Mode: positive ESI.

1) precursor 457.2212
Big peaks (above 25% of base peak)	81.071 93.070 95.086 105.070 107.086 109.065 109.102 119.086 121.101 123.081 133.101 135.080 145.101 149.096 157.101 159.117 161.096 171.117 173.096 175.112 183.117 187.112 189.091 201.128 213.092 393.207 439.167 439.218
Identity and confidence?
Tentative composition C26H33O7+. (p = 0.84). tR 412 s.
Fragment ions: 81.071 C6H9+; 93.070 C7H9+; 95.086 C7H11+; 105.070 C8H9+; 107.086 C8H11+; 109.065 C7H9O+; 109.102 C8H13+; 119.086 C9H11+; 121.101 C9H13+; 123.081 C8H11O+; 149.096 C10H13O+; 157.101 C12H13+; 159.117 C12H15+; 161.096 C11H13O+; 171.117 C13H15+; 173.096 C12H13O+; 175.112 C12H15O+; 183.117 C14H15+; 187.112 C13H15O+; 189.091 C12H13O2+; 201.128 C14H17O+; 213.092 C14H13O2+; 393.207 C25H29O4+

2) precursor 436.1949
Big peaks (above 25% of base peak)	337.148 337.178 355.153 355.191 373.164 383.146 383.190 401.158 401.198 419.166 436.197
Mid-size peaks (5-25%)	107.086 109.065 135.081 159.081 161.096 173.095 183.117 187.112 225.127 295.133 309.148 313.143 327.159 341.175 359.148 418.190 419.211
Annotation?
Losses from the precursor: H2O + NH3 to 401.158. Fragments with one fitting formula: 109.065 C7H9O+, 107.086 C8H11+. tR 360 s.

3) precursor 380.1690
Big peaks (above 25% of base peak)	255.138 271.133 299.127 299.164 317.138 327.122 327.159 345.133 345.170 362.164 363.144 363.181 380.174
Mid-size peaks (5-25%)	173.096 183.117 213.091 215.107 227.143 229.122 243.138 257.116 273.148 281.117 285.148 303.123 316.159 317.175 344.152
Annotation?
Losses from the precursor: NH3 to 363.144, H2O + NH3 to 345.133. tR 315 s.

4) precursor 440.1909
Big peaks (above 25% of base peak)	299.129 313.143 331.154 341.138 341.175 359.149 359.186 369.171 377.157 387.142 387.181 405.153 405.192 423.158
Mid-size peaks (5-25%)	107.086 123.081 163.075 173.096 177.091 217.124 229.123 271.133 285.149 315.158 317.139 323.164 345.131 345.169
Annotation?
Ion C21H30NO9+, likely [M+NH4]+ of C21H26O9; structure open. tR 349 s.

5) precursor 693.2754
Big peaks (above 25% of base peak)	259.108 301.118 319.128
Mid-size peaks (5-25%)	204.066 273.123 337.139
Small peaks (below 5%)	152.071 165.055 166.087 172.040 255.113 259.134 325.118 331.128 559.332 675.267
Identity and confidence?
Tentative composition C35H41N4O11+. (p = 0.74). tR 314 s.
Fragment ions: 172.040 C10H6NO2+; 204.066 C11H10NO3+; 255.113 C15H15N2O2+; 259.108 C14H15N2O3+; 301.118 C16H17N2O4+; 319.128 C16H19N2O5+; 337.139 C16H21N2O6+

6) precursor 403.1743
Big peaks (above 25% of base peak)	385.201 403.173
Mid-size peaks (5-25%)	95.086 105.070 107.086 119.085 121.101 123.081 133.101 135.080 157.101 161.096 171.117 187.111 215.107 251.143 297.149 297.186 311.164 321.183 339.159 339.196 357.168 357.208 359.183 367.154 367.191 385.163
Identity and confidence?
Losses from the precursor: 2 H2O to 367.154, CH2O2 + H2O to 339.159. Fragments with one fitting formula: 171.117 C13H15+, 161.096 C11H13O+, 123.081 C8H11O+, 121.101 C9H13+, 119.085 C9H11+, 107.086 C8H11+, 105.070 C8H9+, 95.086 C7H11+. tR 413 s.

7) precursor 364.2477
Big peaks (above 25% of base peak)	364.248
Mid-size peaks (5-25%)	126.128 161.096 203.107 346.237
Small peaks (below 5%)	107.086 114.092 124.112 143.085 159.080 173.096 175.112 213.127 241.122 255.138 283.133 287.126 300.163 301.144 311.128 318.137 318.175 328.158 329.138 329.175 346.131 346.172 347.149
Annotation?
Ion C21H34NO4+, likely [M+H]+ of C21H33NO4; structure open. (p = 0.85). tR 309 s.
Fragment ions: 107.086 C8H11+; 114.092 C6H12NO+; 124.112 C8H14N+; 126.128 C8H16N+; 143.085 C11H11+; 159.080 C11H11O+; 161.096 C11H13O+; 173.096 C12H13O+; 175.112 C12H15O+; 203.107 C13H15O2+; 346.237 C21H32NO3+; 364.248 C21H34NO4+ precursor

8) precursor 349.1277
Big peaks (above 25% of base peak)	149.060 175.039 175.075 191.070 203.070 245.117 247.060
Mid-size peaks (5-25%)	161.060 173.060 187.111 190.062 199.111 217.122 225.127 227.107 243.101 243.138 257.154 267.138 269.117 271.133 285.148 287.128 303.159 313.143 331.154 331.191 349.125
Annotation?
Ion C18H21O7+, likely [M+H]+ of C18H20O7; structure open. (p = 0.88). tR 329 s.
Fragment ions: 149.060 C9H9O2+; 161.060 C10H9O2+; 173.060 C11H9O2+; 175.039 C10H7O3+; 175.075 C11H11O2+; 187.111 C13H15O+; 190.062 C11H10O3+•; 191.070 C11H11O3+; 199.111 C14H15O+; 203.070 C12H11O3+; 217.122 C14H17O2+; 225.127 C16H17O+; 227.107 C15H15O2+; 243.101 C15H15O3+; 243.138 C16H19O2+; 245.117 C15H17O3+; 247.060 C13H11O5+; 269.117 C17H17O3+; 271.133 C17H19O3+; 287.128 C17H19O4+; 349.125 C18H21O7+ precursor

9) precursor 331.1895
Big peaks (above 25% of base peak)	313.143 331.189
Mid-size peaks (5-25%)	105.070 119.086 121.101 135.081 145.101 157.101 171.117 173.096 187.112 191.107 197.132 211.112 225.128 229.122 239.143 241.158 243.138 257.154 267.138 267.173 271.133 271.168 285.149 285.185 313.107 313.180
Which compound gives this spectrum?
Losses from the precursor: H2O to 313.180, CH2O2 to 285.185, C2H6O to 285.149, C2H4O2 to 271.168. Fragments with one fitting formula: 171.117 C13H15+, 157.101 C12H13+, 121.101 C9H13+, 119.086 C9H11+, 105.070 C8H9+. tR 398 s.

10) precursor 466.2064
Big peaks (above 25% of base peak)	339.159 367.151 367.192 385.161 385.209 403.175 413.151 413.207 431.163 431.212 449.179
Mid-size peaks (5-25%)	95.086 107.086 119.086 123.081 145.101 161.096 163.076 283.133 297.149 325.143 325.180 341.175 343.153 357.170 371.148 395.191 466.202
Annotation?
Ion C23H32NO9+, likely [M+NH4]+ of C23H28O9; structure open. (p = 0.95). tR 352 s.
Fragment ions: 95.086 C7H11+; 107.086 C8H11+; 119.086 C9H11+; 123.081 C8H11O+; 161.096 C11H13O+; 163.076 C10H11O2+; 283.133 C18H19O3+; 297.149 C19H21O3+; 325.143 C20H21O4+; 325.180 C21H25O3+; 339.159 C21H23O4+; 341.175 C21H25O4+; 357.170 C21H25O5+; 403.175 C22H27O7+; 466.202 C23H32NO9+ precursor

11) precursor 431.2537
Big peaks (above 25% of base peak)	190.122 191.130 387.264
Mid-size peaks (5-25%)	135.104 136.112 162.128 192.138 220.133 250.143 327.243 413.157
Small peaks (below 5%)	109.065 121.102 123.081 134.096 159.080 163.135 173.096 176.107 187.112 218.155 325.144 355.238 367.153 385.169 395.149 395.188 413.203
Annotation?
Losses from the precursor: CO2 to 387.264. Tentative formulas, best first: C24H35N2O5+ 0.67. The first would be C24H34N2O5 as [M+H]+. Under C24H35N2O5+: assigned ions: 387.264 C23H35N2O3+, 327.243 C21H31N2O+, 220.133 C13H18NO2+, 192.138 C12H18NO+, 190.122 C12H16NO+, 176.107 C11H14NO+, 162.128 C11H16N+, 136.112 C9H14N+. tR 299 s.

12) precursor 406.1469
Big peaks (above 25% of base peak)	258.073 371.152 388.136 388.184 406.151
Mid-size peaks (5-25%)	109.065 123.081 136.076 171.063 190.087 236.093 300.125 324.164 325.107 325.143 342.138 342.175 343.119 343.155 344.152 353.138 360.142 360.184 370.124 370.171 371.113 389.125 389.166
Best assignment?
Losses from the precursor: HCl to 370.171, CH2O2 to 360.142. Fragments with one fitting formula: 136.076 C8H10NO+, 123.081 C8H11O+, 109.065 C7H9O+. Commonly read as 136.076 (tyrosine immonium), though other structures fit. tR 269 s.

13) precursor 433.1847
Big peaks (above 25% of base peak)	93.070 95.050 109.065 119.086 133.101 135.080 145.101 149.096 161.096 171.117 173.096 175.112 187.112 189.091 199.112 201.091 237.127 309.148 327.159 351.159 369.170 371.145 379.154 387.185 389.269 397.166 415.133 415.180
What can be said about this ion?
Ion C23H29O8+, likely [M+H]+ of C23H28O8; structure open. (p = 0.84). tR 297 s.
Fragment ions: 93.070 C7H9+; 95.050 C6H7O+; 109.065 C7H9O+; 119.086 C9H11+; 149.096 C10H13O+; 161.096 C11H13O+; 171.117 C13H15+; 173.096 C12H13O+; 175.112 C12H15O+; 187.112 C13H15O+; 189.091 C12H13O2+; 199.112 C14H15O+; 201.091 C13H13O2+; 237.127 C17H17O+; 309.148 C20H21O3+; 327.159 C20H23O4+; 351.159 C22H23O4+; 369.170 C22H25O5+; 379.154 C23H23O5+; 397.166 C23H25O6+

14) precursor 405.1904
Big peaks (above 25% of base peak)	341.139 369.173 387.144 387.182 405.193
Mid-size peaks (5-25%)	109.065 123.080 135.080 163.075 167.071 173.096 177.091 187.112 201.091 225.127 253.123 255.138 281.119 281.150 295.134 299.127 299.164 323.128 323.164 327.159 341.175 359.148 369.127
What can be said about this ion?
Ion C22H29O7+, likely [M+H]+ of C22H28O7; structure open. (p = 0.84). tR 311 s.
Fragment ions: 109.065 C7H9O+; 123.080 C8H11O+; 163.075 C10H11O2+; 167.071 C9H11O3+; 173.096 C12H13O+; 177.091 C11H13O2+; 187.112 C13H15O+; 201.091 C13H13O2+; 225.127 C16H17O+; 253.123 C17H17O2+; 255.138 C17H19O2+; 295.134 C19H19O3+; 299.127 C18H19O4+; 299.164 C19H23O3+; 323.128 C20H19O4+; 323.164 C21H23O3+; 327.159 C20H23O4+; 341.139 C20H21O5+; 341.175 C21H25O4+; 359.148 C20H23O6+; 405.193 C22H29O7+ precursor

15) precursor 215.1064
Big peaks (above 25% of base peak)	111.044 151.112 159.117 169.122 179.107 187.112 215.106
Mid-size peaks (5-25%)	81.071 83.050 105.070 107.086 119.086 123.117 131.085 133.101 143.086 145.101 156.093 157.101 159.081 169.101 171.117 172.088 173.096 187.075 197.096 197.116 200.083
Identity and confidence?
Composition C14H15O2+; not identified further. (p = 1.00). tR 344 s.
Fragment ions: 81.071 C6H9+; 83.050 C5H7O+; 105.070 C8H9+; 107.086 C8H11+; 111.044 C6H7O2+; 119.086 C9H11+; 131.085 C10H11+; 143.086 C11H11+; 156.093 C12H12+•; 157.101 C12H13+; 159.081 C11H11O+; 159.117 C12H15+; 169.101 C13H13+; 171.117 C13H15+; 172.088 C12H12O+•; 173.096 C12H13O+; 187.075 C12H11O2+; 187.112 C13H15O+; 197.096 C14H13O+; 200.083 C13H12O2+•; 215.106 C14H15O2+ precursor

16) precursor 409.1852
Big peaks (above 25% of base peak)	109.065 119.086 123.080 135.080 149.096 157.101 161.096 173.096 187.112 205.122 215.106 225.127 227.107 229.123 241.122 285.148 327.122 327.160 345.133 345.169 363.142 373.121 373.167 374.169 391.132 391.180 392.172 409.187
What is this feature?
Tentative composition C21H29O8+. (p = 0.84). tR 283 s.
Fragment ions: 109.065 C7H9O+; 119.086 C9H11+; 123.080 C8H11O+; 149.096 C10H13O+; 157.101 C12H13+; 161.096 C11H13O+; 173.096 C12H13O+; 187.112 C13H15O+; 205.122 C13H17O2+; 215.106 C14H15O2+; 225.127 C16H17O+; 227.107 C15H15O2+; 229.123 C15H17O2+; 241.122 C16H17O2+; 327.122 C19H19O5+; 327.160 C20H23O4+; 345.133 C19H21O6+; 409.187 C21H29O8+ precursor

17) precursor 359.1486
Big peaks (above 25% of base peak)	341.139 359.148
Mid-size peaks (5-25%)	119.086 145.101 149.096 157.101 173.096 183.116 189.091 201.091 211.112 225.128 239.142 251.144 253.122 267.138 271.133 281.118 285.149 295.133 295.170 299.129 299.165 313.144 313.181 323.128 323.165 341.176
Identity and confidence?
Composition C20H23O6+; not identified further. This scan alone may not settle the call. (p = 0.95). tR 353 s.
Fragment ions: 119.086 C9H11+; 149.096 C10H13O+; 157.101 C12H13+; 173.096 C12H13O+; 189.091 C12H13O2+; 201.091 C13H13O2+; 211.112 C15H15O+; 225.128 C16H17O+; 251.144 C18H19O+; 253.122 C17H17O2+; 267.138 C18H19O2+; 271.133 C17H19O3+; 281.118 C18H17O3+; 285.149 C18H21O3+; 295.133 C19H19O3+; 299.129 C18H19O4+; 313.144 C19H21O4+; 323.128 C20H19O4+; 341.139 C20H21O5+; 359.148 C20H23O6+ precursor

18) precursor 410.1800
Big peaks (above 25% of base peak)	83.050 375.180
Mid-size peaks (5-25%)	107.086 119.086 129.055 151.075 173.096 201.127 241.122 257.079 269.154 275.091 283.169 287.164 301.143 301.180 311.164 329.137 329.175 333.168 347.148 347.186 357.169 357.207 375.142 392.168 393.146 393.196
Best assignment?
Ion C20H28NO8+, likely [M+NH4]+ of C20H24O8; structure open. tR 407 s.

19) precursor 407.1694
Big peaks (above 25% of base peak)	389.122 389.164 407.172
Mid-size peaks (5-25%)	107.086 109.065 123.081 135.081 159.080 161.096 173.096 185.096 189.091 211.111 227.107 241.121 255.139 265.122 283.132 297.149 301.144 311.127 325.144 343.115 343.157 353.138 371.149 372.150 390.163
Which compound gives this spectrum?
Composition C21H27O8+; not identified further. (p = 0.92). tR 250 s.
Fragment ions: 107.086 C8H11+; 109.065 C7H9O+; 123.081 C8H11O+; 159.080 C11H11O+; 161.096 C11H13O+; 173.096 C12H13O+; 185.096 C13H13O+; 189.091 C12H13O2+; 211.111 C15H15O+; 227.107 C15H15O2+; 255.139 C17H19O2+; 265.122 C18H17O2+; 283.132 C18H19O3+; 297.149 C19H21O3+; 301.144 C18H21O4+; 311.127 C19H19O4+; 325.144 C20H21O4+; 353.138 C21H21O5+; 371.149 C21H23O6+; 407.172 C21H27O8+ precursor

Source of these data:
Source given for the study: environmental samples
Instrument: Q Exactive
Preparation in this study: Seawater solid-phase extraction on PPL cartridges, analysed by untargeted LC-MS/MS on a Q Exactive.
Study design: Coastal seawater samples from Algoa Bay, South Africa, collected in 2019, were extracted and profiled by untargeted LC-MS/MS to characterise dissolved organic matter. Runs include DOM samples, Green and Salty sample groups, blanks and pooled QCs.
Extract: PPL solid-phase extraction
Material: coastal sea water DOM
Study: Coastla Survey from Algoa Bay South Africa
